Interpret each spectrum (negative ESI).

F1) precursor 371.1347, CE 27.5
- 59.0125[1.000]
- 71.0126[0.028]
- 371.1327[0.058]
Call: Composition C17H23O9-; not identified further.

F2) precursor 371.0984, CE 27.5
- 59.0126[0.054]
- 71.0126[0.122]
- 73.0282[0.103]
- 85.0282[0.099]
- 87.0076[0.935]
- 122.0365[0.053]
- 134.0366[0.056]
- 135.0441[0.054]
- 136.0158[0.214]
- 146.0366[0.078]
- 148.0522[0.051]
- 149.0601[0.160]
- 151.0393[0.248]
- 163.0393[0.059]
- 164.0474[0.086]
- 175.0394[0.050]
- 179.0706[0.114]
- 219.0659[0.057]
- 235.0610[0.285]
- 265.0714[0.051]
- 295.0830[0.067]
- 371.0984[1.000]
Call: C16H19O10-; most likely C16H20O10 as [M-H]-. No structure assigned.

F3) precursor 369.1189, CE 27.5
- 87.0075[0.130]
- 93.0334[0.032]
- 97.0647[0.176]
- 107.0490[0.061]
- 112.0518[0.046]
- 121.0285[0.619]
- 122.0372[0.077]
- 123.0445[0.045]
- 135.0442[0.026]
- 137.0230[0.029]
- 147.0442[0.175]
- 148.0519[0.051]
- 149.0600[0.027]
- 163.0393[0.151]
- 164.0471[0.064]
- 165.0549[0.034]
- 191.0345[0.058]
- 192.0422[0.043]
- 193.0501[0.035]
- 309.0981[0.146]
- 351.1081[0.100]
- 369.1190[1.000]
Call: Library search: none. Formula: undetermined. Precursor loses H2O to 351.1081, C2H4O2 to 309.0981. Low-mass fragments fit 112.0518 C4H6N3O-.

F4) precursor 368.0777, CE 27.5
- 151.0028[0.152]
- 186.0187[0.186]
- 210.0312[0.062]
- 214.0266[0.060]
- 216.0660[0.061] C12H10NO3-
- 226.0269[0.143]
- 242.0218[0.167]
- 254.0221[0.060]
- 270.0170[0.252]
- 285.0404[0.229] C15H9O6- (loss of C4H5NO)
- 298.0134[0.104]
- 310.0352[0.087]
- 313.0352[1.000] C16H9O7- (loss of C3H5N)
- 314.0410[0.072]
- 322.0343[0.064]
- 328.0585[0.845] C17H12O7-•
- 336.0512[0.182] C18H10NO6- (loss of CH4O)
- 337.0576[0.075]
- 338.0304[0.311]
- 338.0669[0.089] C18H12NO6- (loss of CH2O)
- 353.0542[0.133] C18H11NO7-•
- 368.0772[0.803] C19H14NO7- precursor
Call: Ion formula probably C19H14NO7-. Confidence 0.83.

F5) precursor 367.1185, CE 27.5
- 160.0157[0.023]
- 175.0028[0.030]
- 188.0108[0.094]
- 200.0110[0.043]
- 201.0186[0.057]
- 253.0504[0.042] C15H9O4-
- 281.0455[0.030]
- 297.0405[0.087] C16H9O6- (loss of C5H10)
- 309.0404[0.889] C17H9O6- (loss of C4H10)
- 310.0439[0.095]
- 337.0721[0.019]
- 351.0878[0.024]
- 352.0950[0.534] C20H16O6-•
- 353.0983[0.065]
- 367.1184[1.000] C21H19O6- precursor
Call: Tentatively Icaritin, COc1ccc(-c2oc3c(CC=C(C)C)c(O)cc(O)c3c(=O)c2O)cc1 or a related isomer (C21H20O6, [M-H]-). Confidence 0.59.

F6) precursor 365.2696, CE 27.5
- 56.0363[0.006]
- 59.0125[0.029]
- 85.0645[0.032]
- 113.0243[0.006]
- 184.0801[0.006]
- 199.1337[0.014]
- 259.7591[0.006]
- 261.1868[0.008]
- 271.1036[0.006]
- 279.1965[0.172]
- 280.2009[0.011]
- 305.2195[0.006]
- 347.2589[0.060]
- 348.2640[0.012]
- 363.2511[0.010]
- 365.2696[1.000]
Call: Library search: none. Formula candidates: C22H37O4-, score 0.95. If C22H37O4-: peaks explained: 347.2589 C22H35O3-, 279.1965 C17H27O3-, 261.1868 C17H25O2-, 199.1337 C11H19O3-. Precursor loses H2O to 347.2589.

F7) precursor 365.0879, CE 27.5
- 87.0076[0.433]
- 133.0648[0.047]
- 143.0495[0.051] C10H7O-
- 146.0367[0.084] C9H6O2-•
- 147.0446[0.046] C9H7O2-
- 160.0524[0.042]
- 161.0600[0.390] C10H9O2-
- 161.0959[0.064]
- 171.0807[0.099] C12H11O-
- 173.0597[0.045]
- 174.0677[0.039]
- 189.0916[0.275] C12H13O2-
- 207.1020[0.090]
- 215.1075[0.196] C14H15O2-
- 231.1027[0.102] C14H15O3-
- 233.0816[0.411] C13H13O4-
- 234.0852[0.033]
- 259.0977[0.128] C15H15O4-
- 275.0911[0.047]
- 303.0883[0.116] C16H15O6- (loss of CH2O3)
- 305.0665[0.191] C15H13O7- (loss of C2H4O2)
- 365.0876[1.000] C17H17O9- precursor
Call: Ion formula probably C17H17O9-. Confidence 0.82.

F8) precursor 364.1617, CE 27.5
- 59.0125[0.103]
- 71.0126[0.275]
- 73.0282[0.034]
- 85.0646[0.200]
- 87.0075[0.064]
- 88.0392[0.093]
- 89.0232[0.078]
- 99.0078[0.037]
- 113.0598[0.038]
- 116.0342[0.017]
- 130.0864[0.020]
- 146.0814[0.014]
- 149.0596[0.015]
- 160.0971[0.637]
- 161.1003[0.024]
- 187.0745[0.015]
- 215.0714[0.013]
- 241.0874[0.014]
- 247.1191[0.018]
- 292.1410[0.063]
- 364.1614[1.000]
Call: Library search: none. Formula: undetermined.

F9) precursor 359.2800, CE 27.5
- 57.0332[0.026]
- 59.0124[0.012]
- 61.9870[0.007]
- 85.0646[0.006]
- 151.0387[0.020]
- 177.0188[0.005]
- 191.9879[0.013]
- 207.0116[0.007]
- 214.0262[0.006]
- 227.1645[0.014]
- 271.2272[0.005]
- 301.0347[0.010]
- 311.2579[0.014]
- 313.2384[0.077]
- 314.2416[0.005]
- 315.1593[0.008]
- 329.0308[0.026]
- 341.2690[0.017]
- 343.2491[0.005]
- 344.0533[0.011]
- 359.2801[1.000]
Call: Composition C20H39O5-; not identified further.

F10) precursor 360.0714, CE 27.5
- 78.9578[0.335]
- 107.0351[0.052] C3H7O4-
- 110.9841[0.198]
- 134.0462[1.000]
- 152.9950[0.080]
- 360.0713[0.503] C11H15N5O7P- precursor
Call: [M-H]- of C11H16N5O7P, probably COP(=O)(O)OCC1OC(n2cnc3c(N)ncnc32)C(O)C1O. Likely class: Purine nucleotides. Confidence 0.72.
Ranked candidates for C11H16N5O7P [M-H]-: COP(=O)(O)OCC1OC(n2cnc3c(N)ncnc32)C(O)C1O (0.72); COP(=O)(O)OC1C(CO)OC(n2cnc3c(N)ncnc32)C1O (0.03); none of these (0.25)

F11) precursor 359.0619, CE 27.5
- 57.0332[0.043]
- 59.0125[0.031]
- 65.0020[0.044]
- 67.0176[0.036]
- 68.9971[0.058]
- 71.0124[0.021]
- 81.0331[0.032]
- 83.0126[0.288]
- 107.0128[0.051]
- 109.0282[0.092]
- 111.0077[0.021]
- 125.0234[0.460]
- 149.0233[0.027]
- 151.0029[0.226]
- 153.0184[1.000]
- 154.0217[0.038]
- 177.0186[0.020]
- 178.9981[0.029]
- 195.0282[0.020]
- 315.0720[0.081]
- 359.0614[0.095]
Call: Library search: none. Formula candidates: C16H12FN4O3S-, score 0.38.

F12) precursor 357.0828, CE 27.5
- 55.0174[0.097]
- 59.0124[0.103]
- 71.0124[0.120]
- 72.9917[0.106]
- 75.0075[0.452]
- 87.0074[0.062]
- 101.0232[0.058]
- 105.0333[0.076]
- 121.0284[0.086]
- 123.0076[0.062]
- 124.0153[0.095]
- 129.0180[0.076]
- 133.0284[0.396]
- 135.0439[0.076]
- 136.0158[0.068]
- 137.0596[0.084]
- 147.0290[0.091] C5H7O5-
- 149.0233[0.072]
- 150.0314[0.445] C8H6O3-•
- 165.0397[1.000] C5H9O6-
- 194.0211[0.105] C9H6O5-•
- 209.0448[0.781] C10H9O5-
Call: C15H17O10-; most likely C15H18O10 as [M-H]-. No structure assigned. Confidence 0.80.

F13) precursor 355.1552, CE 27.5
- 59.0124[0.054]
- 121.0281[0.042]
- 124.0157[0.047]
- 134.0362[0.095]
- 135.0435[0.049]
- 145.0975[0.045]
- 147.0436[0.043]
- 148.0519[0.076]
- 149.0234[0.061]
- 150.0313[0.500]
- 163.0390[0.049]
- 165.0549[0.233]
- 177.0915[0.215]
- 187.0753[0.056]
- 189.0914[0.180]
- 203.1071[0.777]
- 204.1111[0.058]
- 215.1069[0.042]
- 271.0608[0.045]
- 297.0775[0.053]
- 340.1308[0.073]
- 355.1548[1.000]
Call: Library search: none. Formula candidates: C14H23N6O3S-, score 0.08. Low-mass fragments fit 150.0313 C6H4N3O2-.

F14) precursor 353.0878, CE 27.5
- 59.0124[0.029]
- 67.0175[0.030]
- 71.0126[0.033]
- 85.0283[0.102]
- 87.0075[0.138]
- 93.0334[0.227]
- 107.0491[0.032]
- 109.0284[0.022]
- 111.0439[0.047]
- 127.0387[0.025]
- 135.0441[0.292] C8H7O2-
- 137.0231[0.026]
- 155.0341[0.026]
- 161.0237[0.032]
- 173.0448[0.500] C7H9O5-
- 179.0342[0.303] C9H7O4-
- 191.0554[1.000] C7H11O6-
- 192.0588[0.036]
- 206.0816[0.021]
- 353.0872[0.071] C16H17O9- precursor
Call: Ion formula probably C16H17O9-. This spectrum alone may not be enough to confirm it. Confidence 0.64.

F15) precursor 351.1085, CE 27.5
- 87.0075[0.540]
- 97.0646[0.127]
- 121.0285[0.107] C7H5O2-
- 130.9978[0.101] C4H3O5-
- 146.0363[0.116] C9H6O2-•
- 147.0443[0.319] C9H7O2-
- 148.0523[0.074] C9H8O2-•
- 175.0757[0.282] C11H11O2-
- 187.0761[0.086] C12H11O2-
- 190.0627[0.083] C11H10O3-•
- 191.0342[0.108] C10H7O4-
- 200.0475[0.155] C12H8O3-•
- 201.0914[0.178] C13H13O2-
- 203.0706[0.088] C12H11O3-
- 217.0872[0.095] C13H13O3-
- 219.1022[0.248] C13H15O3-
- 227.1070[0.118] C15H15O2-
- 229.0865[0.443] C14H13O3-
- 273.0769[0.325] C15H13O5- (loss of C2H6O3)
- 289.1081[0.215] C16H17O5- (loss of CH2O3)
- 333.0979[0.094] C17H17O7- (loss of H2O)
- 351.1083[1.000] C17H19O8- precursor
Call: Composition C17H19O8-; not identified further. Confidence 1.00.

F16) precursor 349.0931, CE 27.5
- 87.0075[1.000]
- 146.0363[0.129]
- 159.0447[0.127] C10H7O2-
- 173.0596[0.207]
- 174.0315[0.320] C10H6O3-•
- 174.0681[0.127] C11H10O2-•
- 175.0753[0.183]
- 187.0392[0.162] C11H7O3-
- 188.0471[0.456] C11H8O3-•
- 189.0549[0.185] C11H9O3-
- 199.0758[0.118] C13H11O2-
- 201.0554[0.212] C12H9O3-
- 202.0631[0.241] C12H10O3-•
- 203.0707[0.433] C12H11O3-
- 214.0632[0.148] C13H10O3-•
- 217.0865[0.954] C13H13O3-
- 243.1026[0.376] C15H15O3-
- 259.0970[0.168] C15H15O4- (loss of C2H2O4)
- 261.1125[0.221] C15H17O4- (loss of C2O4)
- 287.0927[0.125] C16H15O5- (loss of CH2O3)
- 331.0813[0.112] C17H15O7- (loss of H2O)
- 349.0928[0.494] C17H17O8- precursor
Call: C17H17O8-; most likely C17H18O8 as [M-H]-. No structure assigned. Confidence 0.98.

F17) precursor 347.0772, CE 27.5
- 145.0286[0.053] C9H5O2-
- 146.0364[0.141] C9H6O2-•
- 147.0441[0.036]
- 160.0521[0.065]
- 161.0595[0.032]
- 173.0598[0.037]
- 174.0681[0.095]
- 175.0749[0.033]
- 176.0841[0.046]
- 186.0677[0.063]
- 187.0752[0.033]
- 189.0915[0.065]
- 197.0964[0.107] C14H13O-
- 199.0755[0.049] C13H11O2-
- 213.0913[0.034]
- 215.1072[1.000] C14H15O2-
- 216.1106[0.087]
- 259.0974[0.879] C15H15O4- (loss of C2O4)
- 260.1013[0.063]
- 303.0873[0.877] C16H15O6- (loss of CO2)
- 304.0908[0.082]
- 347.0765[0.220] C17H15O8- precursor
Call: Ion formula probably C17H15O8-. Confidence 0.88.

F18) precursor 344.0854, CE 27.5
- 199.0349[0.019]
- 211.0358[0.022]
- 215.0302[0.020]
- 226.0265[0.031]
- 227.0301[0.059]
- 242.0214[0.036]
- 243.0251[0.090] C14H7ClFN-•
- 254.0189[0.020]
- 255.0257[0.034]
- 270.0160[0.047]
- 271.0204[0.161] C15H7ClFNO-•
- 284.0291[0.020]
- 285.0393[0.047]
- 286.0439[0.169] C16H10ClFNO- (loss of C3H6O)
- 298.0443[0.020]
- 299.0154[0.042]
- 313.0350[0.076]
- 314.0388[0.509] C17H10ClFNO2- (loss of C2H6)
- 315.0411[0.036]
- 328.0553[0.051] C18H12ClFNO2- (loss of CH4)
- 329.0622[0.173] C18H13ClFNO2-•
- 344.0858[1.000] C19H16ClFNO2- precursor
Call: Ion formula probably C19H16ClFNO2-. Confidence 0.66.

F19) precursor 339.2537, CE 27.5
- 57.0333[0.062]
- 59.0126[0.092]
- 69.0332[0.009]
- 71.0125[0.028]
- 73.0283[0.009]
- 81.0339[0.011]
- 81.0697[0.080]
- 83.0489[0.027]
- 95.0488[0.011]
- 97.0647[0.011]
- 101.0232[0.018]
- 113.0229[0.010]
- 171.9680[0.010]
- 195.1749[0.418] C13H23O-
- 196.1783[0.032]
- 239.1649[0.153] C14H23O3-
- 240.1695[0.011]
- 241.0862[0.012]
- 242.0938[0.011]
- 279.1074[0.013]
- 324.0637[0.012]
- 339.2538[1.000] C20H35O4- precursor
Call: C20H35O4-; most likely C20H36O4 as [M-H]-. No structure assigned. Confidence 0.86.

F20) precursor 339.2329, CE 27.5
- 163.1120[1.000] C11H15O- (*c1cc(C)cc(C(C)(C)C)c1O)
- 164.1152[0.057]
- 339.2329[0.484] C23H31O2- precursor
Call: [M-H]- of C23H32O2, probably 2,2`-Methylenebis(6-tert-butyl-p-cresol), Cc1cc(Cc2cc(C)cc(C(C)(C)C)c2O)c(O)c(C(C)(C)C)c1. Likely class: Benzene and substituted derivatives. Confidence 0.88.
Ranked candidates for C23H32O2 [M-H]-: 2,2`-Methylenebis(6-tert-butyl-p-cresol), Cc1cc(Cc2cc(C)cc(C(C)(C)C)c2O)c(O)c(C(C)(C)C)c1 (0.88); none of these (0.12)

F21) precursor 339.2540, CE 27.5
- 57.0332[0.072]
- 59.0125[0.088]
- 69.0333[0.015]
- 71.0125[0.018]
- 73.0281[0.025]
- 81.0697[0.099]
- 83.0489[0.038]
- 97.0649[0.010]
- 101.0231[0.015]
- 171.1016[0.018]
- 183.0113[0.024]
- 195.1749[0.462] C13H23O-
- 196.1786[0.033]
- 221.1522[0.019]
- 239.1650[0.174] C14H23O3-
- 240.1680[0.019]
- 289.1823[0.010]
- 339.2539[1.000] C20H35O4- precursor
Call: C20H35O4-; most likely C20H36O4 as [M-H]-. No structure assigned. Confidence 0.86.

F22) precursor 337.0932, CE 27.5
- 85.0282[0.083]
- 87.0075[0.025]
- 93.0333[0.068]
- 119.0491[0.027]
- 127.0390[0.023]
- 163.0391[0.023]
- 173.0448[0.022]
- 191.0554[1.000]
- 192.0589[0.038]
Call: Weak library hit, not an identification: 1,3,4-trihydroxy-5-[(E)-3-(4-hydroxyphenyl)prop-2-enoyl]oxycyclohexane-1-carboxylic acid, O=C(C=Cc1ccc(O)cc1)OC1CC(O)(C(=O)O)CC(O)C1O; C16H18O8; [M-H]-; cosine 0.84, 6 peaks. Formula: undetermined.
